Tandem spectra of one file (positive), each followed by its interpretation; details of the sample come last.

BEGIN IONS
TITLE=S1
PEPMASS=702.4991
133.086 7
227.200 100 C14H27O2+
228.204 16
END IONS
[M+NH4]+ of C34H68O13; probably CCCCCCCCCCCC(=O)OCCOCCOCCOCCOCCOCCOCCOCCOCCOCCOCCO or a near isomer. Likely class: Fatty Acyls. Estimated probability 0.76. RT = 449 s.
Possible structures for C34H68O13 [M+NH4]+ (probability): CCCCCCCCCCCC(=O)OCCOCCOCCOCCOCCOCCOCCOCCOCCOCCOCCO 76% | none of these 24%

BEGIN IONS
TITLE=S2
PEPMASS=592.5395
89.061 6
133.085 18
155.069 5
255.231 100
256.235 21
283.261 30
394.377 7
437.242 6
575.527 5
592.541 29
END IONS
Tentative formulas, best first: C36H70N3O3+ 0.09. RT = 477 s

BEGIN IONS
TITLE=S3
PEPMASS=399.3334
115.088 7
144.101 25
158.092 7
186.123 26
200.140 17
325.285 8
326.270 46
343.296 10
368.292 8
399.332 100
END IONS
Neutral losses: CH5N to 368.292. Small ions: 158.092 C6H12N3O2+. RT = 375 s

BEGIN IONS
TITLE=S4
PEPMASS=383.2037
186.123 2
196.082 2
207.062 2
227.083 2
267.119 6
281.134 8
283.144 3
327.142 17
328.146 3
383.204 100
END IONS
Ion formula C18H32NaO7+; adduct and structure open. Another ion of the same compound would help confirm this. RT = 449 s

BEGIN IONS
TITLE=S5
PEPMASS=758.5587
133.088 8
184.074 15 C9H12O4+•
283.263 100 C18H35O2+
284.266 19
758.564 7 C38H80NO13+ (precursor)
END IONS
[M+NH4]+ of C38H76O13; probably CCCCCCCCCCCCCCCC(=O)OCCOCCOCCOCCOCCOCCOCCOCCOCCOCCOCCO or a near isomer. Estimated probability 0.71. RT = 529 s.
Possible structures for C38H76O13 [M+NH4]+ (probability): CCCCCCCCCCCCCCCC(=O)OCCOCCOCCOCCOCCOCCOCCOCCOCCOCCOCCO 71% | none of these 29%

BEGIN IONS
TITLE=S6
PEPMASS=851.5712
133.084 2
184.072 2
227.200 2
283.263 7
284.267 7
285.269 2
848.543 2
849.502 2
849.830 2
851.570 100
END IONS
Ion formula probably C42H84NaO15+. RT = 526 s

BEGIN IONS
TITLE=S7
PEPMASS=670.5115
133.086 7
227.198 7
283.263 100 C18H35O2+
284.267 14
END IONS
Ion formula probably C34H72NO11+. The call may need more than this one scan. Estimated probability 0.54. RT = 532 s.
Possible structures for C34H68O11 [M+NH4]+ (probability): C=COCCOCCOCCOCCOCCOCCOCCOCCOCCOCCOCCCCCCCCCCCC 10% | none of these 90%

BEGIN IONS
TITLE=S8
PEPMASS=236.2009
81.035 15
86.097 8 C5H12N+ (loss of C10H14O)
95.049 7 C6H7O+ (loss of C9H19N)
112.076 27 C6H10NO+ (loss of C9H16)
124.113 8 C8H14N+ (loss of C7H12O)
133.103 6
138.091 22 C8H12NO+ (loss of C7H14)
151.110 13
208.206 16 C14H26N+ (loss of CO)
236.200 100 C15H26NO+ (precursor)
END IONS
Likely the lipid FA 10:2 amide of piperidine (C15H25NO, [M+H]+). Estimated probability 0.74. RT = 426 s

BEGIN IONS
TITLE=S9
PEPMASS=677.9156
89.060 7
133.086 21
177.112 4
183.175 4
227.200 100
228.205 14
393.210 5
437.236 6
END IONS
Small ions: 89.060 C4H9O2+. RT = 414 s

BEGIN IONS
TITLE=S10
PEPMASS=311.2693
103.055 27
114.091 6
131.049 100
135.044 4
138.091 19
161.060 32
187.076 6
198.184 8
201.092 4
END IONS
Small ions: 138.091 C8H12NO+, 114.091 C6H12NO+. RT = 389 s

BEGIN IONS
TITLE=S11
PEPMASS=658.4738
133.086 5
227.201 100 C14H27O2+
228.203 16
END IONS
[M+NH4]+ of C32H64O12; probably CCCCCCCCCCCC(=O)OCCOCCOCCOCCOCCOCCOCCOCCOCCOCCO or a near isomer. Estimated probability 0.75. RT = 449 s.
Possible structures for C32H64O12 [M+NH4]+ (probability): CCCCCCCCCCCC(=O)OCCOCCOCCOCCOCCOCCOCCOCCOCCOCCO 75% | none of these 25%

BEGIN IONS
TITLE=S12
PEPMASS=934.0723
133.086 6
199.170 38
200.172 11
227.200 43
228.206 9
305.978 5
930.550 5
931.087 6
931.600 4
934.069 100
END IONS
Unassigned. RT = 534 s

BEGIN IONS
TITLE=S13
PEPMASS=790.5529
133.085 9
177.112 4 C8H17O4+
227.200 100 C14H27O2+
228.204 15
790.550 8 C38H80NO15+ (precursor)
END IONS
[M+NH4]+ of C38H76O15; probably CCCCCCCCCCCC(=O)OCCOCCOCCOCCOCCOCCOCCOCCOCCOCCOCCOCCOCCO or a near isomer. Likely class: Fatty Acyls. Estimated probability 0.74. RT = 447 s.
Possible structures for C38H76O15 [M+NH4]+ (probability): CCCCCCCCCCCC(=O)OCCOCCOCCOCCOCCOCCOCCOCCOCCOCCOCCOCCOCCO 74% | none of these 26%

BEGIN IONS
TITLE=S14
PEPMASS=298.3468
156.178 2
158.191 13 C10H24N+ (loss of C10H20)
159.192 3
184.207 1
186.223 10 C12H28N+ (loss of C8H16)
298.347 100 C20H44N+ (precursor)
END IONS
Ion formula probably C20H44N+. The call may need more than this one scan. Estimated probability 0.62. RT = 441 s

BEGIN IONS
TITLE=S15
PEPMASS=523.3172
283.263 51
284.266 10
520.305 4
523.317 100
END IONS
Tentative formulas, best first: C31H43N2O5+ 0.17. RT = 518 s

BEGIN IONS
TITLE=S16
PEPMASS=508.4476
114.092 6 C6H12NO+
197.201 23 C12H25N2+
198.185 14 C12H24NO+
293.259 18 C18H33N2O+
310.285 20 C18H36N3O+ (loss of C12H22O2)
312.254 9 C18H34NO3+ (loss of C12H24N2)
377.354 10 C24H45N2O+ (loss of C6H13NO2)
490.437 47 C30H56N3O2+ (loss of H2O)
491.440 14
508.448 100 C30H58N3O3+ (precursor)
END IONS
Ion formula probably C30H58N3O3+. Estimated probability 0.57. RT = 394 s

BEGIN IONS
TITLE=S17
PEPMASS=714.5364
133.085 8
283.263 100 C18H35O2+
284.268 22
714.536 4 C36H76NO12+ (precursor)
END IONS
[M+NH4]+ of C36H72O12; probably CCCCCCCCCCCCCCCC(=O)OCCOCCOCCOCCOCCOCCOCCOCCOCCOCCO or a near isomer. Estimated probability 0.74. RT = 531 s.
Possible structures for C36H72O12 [M+NH4]+ (probability): CCCCCCCCCCCCCCCC(=O)OCCOCCOCCOCCOCCOCCOCCOCCOCCOCCO 74% | none of these 26%

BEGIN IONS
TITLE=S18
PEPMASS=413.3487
112.085 9
115.088 6
144.102 20 C7H14NO2+
158.092 13
186.124 75 C8H16N3O2+
187.125 15
354.302 14 C21H40NO3+ (loss of CH5N3)
396.322 29 C22H42N3O3+ (loss of NH3)
397.327 6
413.349 100 C22H45N4O3+ (precursor)
END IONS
[M+H]+ of C22H44N4O3; probably C16:0 N-Acyl Arginine, CCCCCCCCCCCCCCCC(=O)NC(CCCN=C(N)N)C(=O)O or a near isomer. Likely class: Carboxylic acids and derivatives. This scan alone may not settle the call. Estimated probability 0.83. RT = 409 s.
Possible structures for C22H44N4O3 [M+H]+ (probability): C16:0 N-Acyl Arginine, CCCCCCCCCCCCCCCC(=O)NC(CCCN=C(N)N)C(=O)O 34% | none of these 66%

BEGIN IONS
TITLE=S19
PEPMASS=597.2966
112.076 5 C6H10NO+
135.044 9 C8H7O2+
166.086 100 C9H12NO2+
167.090 10
251.175 85 C14H23N2O2+
252.179 14
357.113 5 C23H17O4+
399.122 5 C25H19O5+ (loss of C11H22N2O)
512.207 13 C31H30NO6+ (loss of C5H11N)
597.294 5 C36H41N2O6+ (precursor)
END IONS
C36H41N2O6+; most likely C36H40N2O6 as [M+H]+. No structure assigned. Estimated probability 0.88. RT = 456 s.
Possible structures for C36H40N2O6 [M+H]+ (probability): O=C(C1C(C=CC=Cc2ccc3c(c2)OCO3)C(C=Cc2ccc3c(c2)OCO3)C1C(=O)N1CCCCC1)N1CCCCC1 30% | none of these 70%

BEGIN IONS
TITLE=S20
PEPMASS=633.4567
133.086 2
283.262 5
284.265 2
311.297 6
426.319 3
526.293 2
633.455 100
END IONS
Ion formula probably C32H66NaO10+. Another ion of the same compound would help confirm this. RT = 508 s

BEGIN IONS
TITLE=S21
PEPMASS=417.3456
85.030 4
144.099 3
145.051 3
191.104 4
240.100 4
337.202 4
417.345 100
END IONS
Ion formula probably C24H46N2NaO2+. Another ion of the same compound would help confirm this. RT = 402 s

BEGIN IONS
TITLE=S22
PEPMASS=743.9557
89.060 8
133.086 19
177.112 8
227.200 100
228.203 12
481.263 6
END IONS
Small ions: 89.060 C4H9O2+. RT = 416 s

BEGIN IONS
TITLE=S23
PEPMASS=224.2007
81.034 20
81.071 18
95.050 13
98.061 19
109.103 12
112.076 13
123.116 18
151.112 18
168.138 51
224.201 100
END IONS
Neutral losses: C4H8 to 168.138. Small ions: 168.138 C10H18NO+, 151.112 C10H15O+, 112.076 C6H10NO+. RT = 408 s

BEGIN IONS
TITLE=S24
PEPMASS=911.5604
133.088 7
184.075 5
199.170 50 C12H23O2+
200.174 8
227.201 62 C14H27O2+
228.202 9
908.537 6
909.056 4
909.562 5
911.558 100 C47H85NaO13P+ (precursor)
END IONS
Likely the lipid PI 38:3 (C47H85O13P, [M+Na]+). Another ion of the same compound would help confirm this. Estimated probability 0.73. RT = 534 s

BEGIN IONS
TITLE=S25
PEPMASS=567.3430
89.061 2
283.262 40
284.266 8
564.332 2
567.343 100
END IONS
Tentative formulas, best first: C33H47N2O6+ 0.11. RT = 516 s

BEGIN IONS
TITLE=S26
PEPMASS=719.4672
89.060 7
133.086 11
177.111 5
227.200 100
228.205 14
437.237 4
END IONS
Small ions: 89.060 C4H9O2+. RT = 419 s

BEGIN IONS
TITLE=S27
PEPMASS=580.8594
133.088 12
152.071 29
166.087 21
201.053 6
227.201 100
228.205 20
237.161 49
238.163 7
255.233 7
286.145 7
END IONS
Small ions: 166.087 C9H12NO2+, 152.071 C8H10NO2+. RT = 442 s

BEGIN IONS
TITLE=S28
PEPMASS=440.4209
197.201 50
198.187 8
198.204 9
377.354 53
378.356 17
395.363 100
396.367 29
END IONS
Neutral losses: C2H7N to 395.363. Tentative formulas, best first: C26H54N3O2+ 0.64. The first would be C26H53N3O2 as [M+H]+. Assuming C26H54N3O2+: fragment formulas: 395.363 C24H47N2O2+, 377.354 C24H45N2O+, 197.201 C12H25N2+. RT = 401 s

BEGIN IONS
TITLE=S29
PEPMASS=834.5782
133.086 9
177.111 4 C8H17O4+
227.200 100 C14H27O2+
228.203 15
834.578 10 C40H84NO16+ (precursor)
END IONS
[M+NH4]+ of C40H80O16; probably CCCCCCCCCCCC(=O)OCCOCCOCCOCCOCCOCCOCCOCCOCCOCCOCCOCCOCCOCCO or a near isomer. Estimated probability 0.76. RT = 447 s.
Possible structures for C40H80O16 [M+NH4]+ (probability): CCCCCCCCCCCC(=O)OCCOCCOCCOCCOCCOCCOCCOCCOCCOCCOCCOCCOCCOCCO 76% | none of these 24%

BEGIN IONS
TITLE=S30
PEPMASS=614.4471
89.062 4
133.088 8
227.201 100 C14H27O2+
228.203 25
255.232 18 C16H31O2+
END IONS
[M+NH4]+ of C30H60O11; a weak lead is CCCCCCCCCCCC(=O)OCCOCCOCCOCCOCCOCCOCCOCCOCCO or something close to it. Likely class: Fatty Acyls. Estimated probability 0.60. RT = 452 s.
Possible structures for C30H60O11 [M+NH4]+ (probability): CCCCCCCCCCCC(=O)OCCOCCOCCOCCOCCOCCOCCOCCOCCO 60% | none of these 40%

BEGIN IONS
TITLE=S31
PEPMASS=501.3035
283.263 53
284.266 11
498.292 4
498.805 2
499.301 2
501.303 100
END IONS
Tentative formulas, best first: C24H46NaO9+ 0.14. RT = 519 s

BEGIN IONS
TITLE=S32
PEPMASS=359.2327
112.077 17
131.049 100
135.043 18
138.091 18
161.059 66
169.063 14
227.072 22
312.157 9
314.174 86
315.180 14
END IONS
Small ions: 138.091 C8H12NO+. RT = 391 s

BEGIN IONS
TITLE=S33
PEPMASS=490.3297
89.060 5
133.085 5
227.200 100 C14H27O2+
228.203 14
332.118 4
END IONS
Ion formula probably C25H49NO6P+. The call may need more than this one scan. Estimated probability 0.71. RT = 443 s

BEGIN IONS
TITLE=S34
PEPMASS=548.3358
104.107 17 C5H14NO+
125.000 5 C2H6O4P+
184.073 100 C5H15NO4P+
185.076 6
546.354 18
END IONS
Ion formula probably C27H51NO8P+. RT = 423 s

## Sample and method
Source given for the study: food metagenome
Acquired on: maXis
Preparation in this study: Global FoodOmics ethanol extraction; C18 reversed-phase UHPLC; Bruker maXis Impact QTOF, positive polarity data-dependent LC-MS/MS.
Method: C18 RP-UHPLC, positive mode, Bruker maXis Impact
Setting: food
Material: roast beef
Extract: ethanol
Food type: Beef_sliced_prepackaged_or_deli_luncheon_meat
Project: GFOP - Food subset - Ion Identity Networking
